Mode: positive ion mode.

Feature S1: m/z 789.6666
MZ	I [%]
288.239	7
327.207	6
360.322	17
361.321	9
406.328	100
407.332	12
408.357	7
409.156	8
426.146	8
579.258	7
Tentative composition C46H90N2NaO6+. A better scan would help confirm this. Confidence 0.62. RT = 6.6 min

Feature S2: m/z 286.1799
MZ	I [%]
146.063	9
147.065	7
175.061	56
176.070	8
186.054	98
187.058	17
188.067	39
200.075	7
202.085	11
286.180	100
Likely calcium adduct ion: CaC15H29NNa+. Confidence 0.79. RT = 6.7 min

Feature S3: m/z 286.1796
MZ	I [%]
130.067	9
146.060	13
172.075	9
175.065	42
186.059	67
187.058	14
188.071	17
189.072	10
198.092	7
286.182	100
Likely formula C18H23NO2 ([M+H]+, ion C18H24NO2+). RT = 6.7 min

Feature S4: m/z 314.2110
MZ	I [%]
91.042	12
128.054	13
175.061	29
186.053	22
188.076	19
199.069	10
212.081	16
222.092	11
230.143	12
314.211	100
Tentative composition C20H28NO2+. RT = 6.8 min

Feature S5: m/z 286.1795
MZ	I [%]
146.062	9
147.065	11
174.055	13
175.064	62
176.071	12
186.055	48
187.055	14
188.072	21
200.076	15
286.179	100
Likely calcium adduct ion: CaC15H29NNa+. Confidence 0.79. RT = 6.9 min

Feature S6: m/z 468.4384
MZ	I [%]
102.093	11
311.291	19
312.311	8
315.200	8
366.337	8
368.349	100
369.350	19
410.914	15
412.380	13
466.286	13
Tentatively CCCCCCCCCCCCCCCCCC(=O)OCCN1C(C)(C)CC(O)CC1(C)C or a related isomer (C29H57NO3, [M+H]+). Likely class: Fatty Acyls. A better scan would help confirm this. Confidence 0.66. RT = 6.9 min.
Fragment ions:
  412.380: C25H50NO3+ (C4H8 lost)
  368.349: C23H46NO2+
  366.337: C23H44NO2+
  311.291: C20H39O2+
  102.093: C5H12NO+
Structure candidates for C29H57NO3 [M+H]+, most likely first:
  CCCCCCCCCCCCCCCCCC(=O)OCCN1C(C)(C)CC(O)CC1(C)C (66%)
  not listed (34%)

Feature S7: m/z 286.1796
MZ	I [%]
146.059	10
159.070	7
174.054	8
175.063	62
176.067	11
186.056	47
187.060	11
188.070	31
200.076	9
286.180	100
Likely calcium adduct ion: CaC15H29NNa+. Confidence 0.79. RT = 6.9 min

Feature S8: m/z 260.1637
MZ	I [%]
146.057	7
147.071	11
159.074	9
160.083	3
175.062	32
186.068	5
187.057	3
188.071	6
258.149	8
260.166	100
[M+H]+ of C16H21NO2; best candidate, uncertain: 2-heptyl-3-hydroxy-4(1H)-Quinolone, CCCCCCCc1nc2ccccc2c(O)c1O. Likely class: Quinolines and derivatives. Confidence 0.52. RT = 6.9 min.
Fragment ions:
  260.166: C16H22NO2+ precursor
  188.071: C11H10NO2+ (C5H12 lost)
Structure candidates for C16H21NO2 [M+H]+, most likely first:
  2-heptyl-3-hydroxy-4(1H)-Quinolone, CCCCCCCc1nc2ccccc2c(O)c1O (52%)
  not listed (48%)

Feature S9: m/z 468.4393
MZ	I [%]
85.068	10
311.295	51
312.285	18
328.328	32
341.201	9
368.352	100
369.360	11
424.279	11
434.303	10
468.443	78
[M+H]+ of C29H57NO3; probably CCCCCCCCCCCCCCCCCC(=O)OCCN1C(C)(C)CC(O)CC1(C)C or a near isomer. Likely class: Fatty Acyls. Confidence 0.73. RT = 7.0 min.
Fragment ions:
  468.443: C29H58NO3+ precursor
  368.352: C23H46NO2+
  311.295: C20H39O2+
Structure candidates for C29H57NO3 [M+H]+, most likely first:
  CCCCCCCCCCCCCCCCCC(=O)OCCN1C(C)(C)CC(O)CC1(C)C (73%)
  not listed (27%)

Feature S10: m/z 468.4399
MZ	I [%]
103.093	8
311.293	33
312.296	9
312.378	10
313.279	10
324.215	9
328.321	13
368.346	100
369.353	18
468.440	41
Tentative composition C29H58NO3+. A better scan would help confirm this. Confidence 0.74. RT = 7.0 min.
Fragment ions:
  468.440: C29H58NO3+ precursor
  369.353: C27H45+ (C2H13NO3 lost)
  328.321: C20H42NO2+
  311.293: C20H39O2+

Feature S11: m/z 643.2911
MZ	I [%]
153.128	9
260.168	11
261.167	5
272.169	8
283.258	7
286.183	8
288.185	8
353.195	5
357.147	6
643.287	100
Tentative composition C33H50NaO7P2+. Another ion of the same compound would help confirm this. Confidence 0.64. RT = 7.1 min.
Fragment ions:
  643.287: C33H50NaO7P2+ precursor
  153.128: C10H17O+

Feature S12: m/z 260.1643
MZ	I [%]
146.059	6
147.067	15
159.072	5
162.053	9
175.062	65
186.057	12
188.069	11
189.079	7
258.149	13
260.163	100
Likely formula C16H21NO2 ([M+H]+, ion C16H22NO2+). Confidence 0.74. RT = 7.2 min.
Fragment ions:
  260.163: C16H22NO2+ precursor
  188.069: C11H10NO2+ (C5H12 lost)
  146.059: C9H8NO+
Structure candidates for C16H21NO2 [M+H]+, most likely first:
  2-heptyl-3-hydroxy-4(1H)-Quinolone, CCCCCCCc1nc2ccccc2c(O)c1O (24%)
  not listed (76%)

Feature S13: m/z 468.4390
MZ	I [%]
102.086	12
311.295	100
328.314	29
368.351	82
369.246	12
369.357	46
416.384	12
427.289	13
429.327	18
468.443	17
Tentatively CCCCCCCCCCCCCCCCCC(=O)OCCN1C(C)(C)CC(O)CC1(C)C or a related isomer (C29H57NO3, [M+H]+). Likely class: Fatty Acyls. A better scan would help confirm this. Confidence 0.70. RT = 7.2 min.
Fragment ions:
  468.443: C29H58NO3+ precursor
  416.384: C28H50NO+ (CH8O2 lost)
  368.351: C23H46NO2+
  311.295: C20H39O2+
Structure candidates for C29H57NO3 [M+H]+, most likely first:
  CCCCCCCCCCCCCCCCCC(=O)OCCN1C(C)(C)CC(O)CC1(C)C (70%)
  not listed (30%)

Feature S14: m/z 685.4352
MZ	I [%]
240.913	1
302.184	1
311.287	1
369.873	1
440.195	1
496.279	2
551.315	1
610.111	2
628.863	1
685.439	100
The ion is C42H63NaO4P+. Another ion of the same compound would help confirm this. RT = 7.3 min

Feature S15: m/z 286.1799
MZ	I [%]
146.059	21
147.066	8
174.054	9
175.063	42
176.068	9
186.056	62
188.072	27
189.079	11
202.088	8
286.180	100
Likely calcium adduct ion: CaC15H29NNa+. Confidence 0.79. RT = 7.3 min

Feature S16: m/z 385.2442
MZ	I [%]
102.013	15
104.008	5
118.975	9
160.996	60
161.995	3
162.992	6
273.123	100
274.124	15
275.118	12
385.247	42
Likely formula C19H36N4S2 ([M+H]+, ion C19H37N4S2+). Confidence 0.82. RT = 7.3 min.
Fragment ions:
  385.247: C19H37N4S2+ precursor
  273.123: C11H21N4S2+
Structure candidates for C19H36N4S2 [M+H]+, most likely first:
  4,6-bis(octylsulfanyl)-1,3,5-triazin-2-amine, CCCCCCCCSc1nc(N)nc(SCCCCCCCC)n1 (23%)
  6-(dioctylamino)-1H-1,3,5-triazine-2,4-dithione, CCCCCCCCN(CCCCCCCC)c1nc(=S)[nH]c(=S)[nH]1 (9%)
  CCCCC(CC)CSc1nc(N)nc(SCC(CC)CCCC)n1 (in silico) (7%)
  6-[bis(2-ethylhexyl)amino]-1H-1,3,5-triazine-2,4-dithione, CCCCC(CC)CN(CC(CC)CCCC)c1nc(=S)[nH]c(=S)[nH]1 (3%)
  not listed (58%)

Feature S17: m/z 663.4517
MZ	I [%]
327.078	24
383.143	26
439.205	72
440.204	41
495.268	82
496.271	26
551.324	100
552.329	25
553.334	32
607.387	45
[M+H]+ of C42H63O4P, probably Tris(2,4-di-tert-butylphenyl)phosphate, CC(C)(C)c1ccc(OP(=O)(Oc2ccc(C(C)(C)C)cc2C(C)(C)C)Oc2ccc(C(C)(C)C)cc2C(C)(C)C)c(C(C)(C)C)c1. Likely class: Organic phosphoric acids and derivatives. Confidence 0.82. RT = 7.3 min.
Fragment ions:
  607.387: C38H56O4P+ (C4H8 lost)
  551.324: C34H48O4P+
  495.268: C30H40O4P+
  439.205: C26H32O4P+
  383.143: C22H24O4P+
Structure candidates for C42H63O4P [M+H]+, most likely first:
  Tris(2,4-di-tert-butylphenyl)phosphate, CC(C)(C)c1ccc(OP(=O)(Oc2ccc(C(C)(C)C)cc2C(C)(C)C)Oc2ccc(C(C)(C)C)cc2C(C)(C)C)c(C(C)(C)C)c1 (82%)
  not listed (18%)

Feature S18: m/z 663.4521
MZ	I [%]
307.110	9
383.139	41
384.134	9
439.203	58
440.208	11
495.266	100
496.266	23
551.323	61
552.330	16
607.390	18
[M+H]+ of C42H63O4P, probably Tris(2,4-di-tert-butylphenyl)phosphate, CC(C)(C)c1ccc(OP(=O)(Oc2ccc(C(C)(C)C)cc2C(C)(C)C)Oc2ccc(C(C)(C)C)cc2C(C)(C)C)c(C(C)(C)C)c1. Likely class: Organic phosphoric acids and derivatives. Confidence 0.83. RT = 7.3 min.
Fragment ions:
  607.390: C38H56O4P+ (C4H8 lost)
  551.323: C34H48O4P+
  495.266: C30H40O4P+
  439.203: C26H32O4P+
  383.139: C22H24O4P+
Structure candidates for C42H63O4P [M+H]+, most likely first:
  Tris(2,4-di-tert-butylphenyl)phosphate, CC(C)(C)c1ccc(OP(=O)(Oc2ccc(C(C)(C)C)cc2C(C)(C)C)Oc2ccc(C(C)(C)C)cc2C(C)(C)C)c(C(C)(C)C)c1 (83%)
  not listed (17%)

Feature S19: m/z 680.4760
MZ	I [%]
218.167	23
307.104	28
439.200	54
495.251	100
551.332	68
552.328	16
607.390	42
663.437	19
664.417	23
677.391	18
Tentative composition C42H67NO4P+. A better scan would help confirm this. Confidence 0.70. RT = 7.4 min.
Fragment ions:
  607.390: C38H56O4P+ (C4H11N lost)
  552.328: C33H47NO4P+
  551.332: C34H48O4P+
  439.200: C26H32O4P+

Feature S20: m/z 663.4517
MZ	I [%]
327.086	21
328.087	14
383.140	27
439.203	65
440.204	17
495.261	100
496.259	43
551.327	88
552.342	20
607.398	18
Tentative composition C42H64O4P+. A better scan would help confirm this. Confidence 0.83. RT = 7.5 min.
Fragment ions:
  607.398: C38H56O4P+ (C4H8 lost)
  551.327: C34H48O4P+
  495.261: C30H40O4P+
  439.203: C26H32O4P+
  383.140: C22H24O4P+
Structure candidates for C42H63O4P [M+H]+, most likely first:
  Tris(2,4-di-tert-butylphenyl)phosphate, CC(C)(C)c1ccc(OP(=O)(Oc2ccc(C(C)(C)C)cc2C(C)(C)C)Oc2ccc(C(C)(C)C)cc2C(C)(C)C)c(C(C)(C)C)c1 (31%)
  tris(2,6-ditert-butylphenyl) phosphate, CC(C)(C)c1cccc(C(C)(C)C)c1OP(=O)(Oc1c(C(C)(C)C)cccc1C(C)(C)C)Oc1c(C(C)(C)C)cccc1C(C)(C)C (3%)
  tris(2,5-ditert-butylphenyl) phosphate, CC(C)(C)c1ccc(C(C)(C)C)c(OP(=O)(Oc2cc(C(C)(C)C)ccc2C(C)(C)C)Oc2cc(C(C)(C)C)ccc2C(C)(C)C)c1 (3%)
  not listed (63%)

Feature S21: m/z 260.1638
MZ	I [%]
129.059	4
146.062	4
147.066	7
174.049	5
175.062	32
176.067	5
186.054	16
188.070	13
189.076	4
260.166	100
Likely formula C16H21NO2 ([M+H]+, ion C16H22NO2+). Confidence 0.76. RT = 7.5 min.
Fragment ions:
  260.166: C16H22NO2+ precursor
  188.070: C11H10NO2+ (C5H12 lost)
  146.062: C9H8NO+
Structure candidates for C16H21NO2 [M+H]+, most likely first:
  2-heptyl-3-hydroxy-4(1H)-Quinolone, CCCCCCCc1nc2ccccc2c(O)c1O (38%)
  not listed (62%)

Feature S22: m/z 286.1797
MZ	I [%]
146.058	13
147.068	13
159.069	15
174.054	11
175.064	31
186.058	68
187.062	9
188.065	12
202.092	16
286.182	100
The ion is C18H24NO2+. A better scan would help confirm this. RT = 7.5 min

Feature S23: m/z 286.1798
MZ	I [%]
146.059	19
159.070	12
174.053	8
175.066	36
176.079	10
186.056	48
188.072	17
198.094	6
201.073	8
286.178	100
Tentative composition C18H24NO2+. A better scan would help confirm this. Confidence 0.59. RT = 7.6 min.
Fragment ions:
  286.178: C18H24NO2+ precursor
  198.094: C13H12NO+ (C5H12O lost)
  188.072: C11H10NO2+ (C7H14 lost)
  186.056: C11H8NO2+
  174.053: C10H8NO2+
  146.059: C9H8NO+

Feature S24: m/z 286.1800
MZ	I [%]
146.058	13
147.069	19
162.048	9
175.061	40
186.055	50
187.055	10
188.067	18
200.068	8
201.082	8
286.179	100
Likely calcium adduct ion: CaC15H29NNa+. Confidence 0.79. RT = 7.7 min

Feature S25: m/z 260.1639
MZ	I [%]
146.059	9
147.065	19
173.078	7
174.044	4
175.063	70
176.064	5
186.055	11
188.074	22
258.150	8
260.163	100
Likely formula C16H21NO2 ([M+H]+, ion C16H22NO2+). Confidence 0.77. RT = 7.8 min.
Fragment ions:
  260.163: C16H22NO2+ precursor
  146.059: C9H8NO+
Structure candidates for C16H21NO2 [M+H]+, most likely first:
  2-heptyl-3-hydroxy-4(1H)-Quinolone, CCCCCCCc1nc2ccccc2c(O)c1O (38%)
  not listed (62%)

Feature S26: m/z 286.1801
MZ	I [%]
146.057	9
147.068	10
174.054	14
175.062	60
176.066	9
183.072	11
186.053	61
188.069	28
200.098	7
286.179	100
Likely formula C18H23NO2 ([M+H]+, ion C18H24NO2+). Likely class: Quinolines and derivatives. Confidence 0.93. RT = 7.9 min.
Fragment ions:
  286.179: C18H24NO2+ precursor
  188.069: C11H10NO2+ (C7H14 lost)
  174.054: C10H8NO2+
Structure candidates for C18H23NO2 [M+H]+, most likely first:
  1-hydroxy-2-(non-1-en-1-yl)quinolin-4-one, CCCCCCCC=Cc1cc(=O)c2ccccc2n1O (30%)
  CCCCCCCC=Cc1[nH]c2ccccc2c(=O)c1O (in silico) (12%)
  not listed (58%)

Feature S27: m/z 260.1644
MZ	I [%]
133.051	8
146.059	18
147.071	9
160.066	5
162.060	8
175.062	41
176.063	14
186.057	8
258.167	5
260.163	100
Tentatively 2-heptyl-3-hydroxy-4(1H)-Quinolone, CCCCCCCc1nc2ccccc2c(O)c1O or a related isomer (C16H21NO2, [M+H]+). RT = 8.2 min

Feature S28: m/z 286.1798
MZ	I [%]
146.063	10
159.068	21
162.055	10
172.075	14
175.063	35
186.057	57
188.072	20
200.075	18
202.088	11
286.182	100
Likely formula C18H23NO2 ([M+H]+, ion C18H24NO2+). Likely class: Quinolines and derivatives. Confidence 0.80. RT = 8.4 min.
Fragment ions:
  286.182: C18H24NO2+ precursor
  202.088: C12H12NO2+ (C6H12 lost)
  188.072: C11H10NO2+ (C7H14 lost)
  172.075: C11H10NO+
  162.055: C9H8NO2+
Structure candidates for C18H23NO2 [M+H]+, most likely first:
  1-hydroxy-2-(non-1-en-1-yl)quinolin-4-one, CCCCCCCC=Cc1cc(=O)c2ccccc2n1O (19%)
  1-hydroxy-2-[(E)-non-2-enyl]quinolin-4-one, CCCCCCC=CCc1cc(=O)c2ccccc2n1O (5%)
  not listed (76%)

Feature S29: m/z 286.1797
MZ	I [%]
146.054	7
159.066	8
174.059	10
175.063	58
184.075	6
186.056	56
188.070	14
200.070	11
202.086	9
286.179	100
Likely calcium adduct ion: CaC15H29NNa+. Confidence 0.79. RT = 8.4 min

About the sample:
Organism: Pseudomonas aeruginosa
MS platform: microTOF LC
Genotype: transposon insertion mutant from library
Strain: PA14
Extract: ethyl acetate/methanol
Project: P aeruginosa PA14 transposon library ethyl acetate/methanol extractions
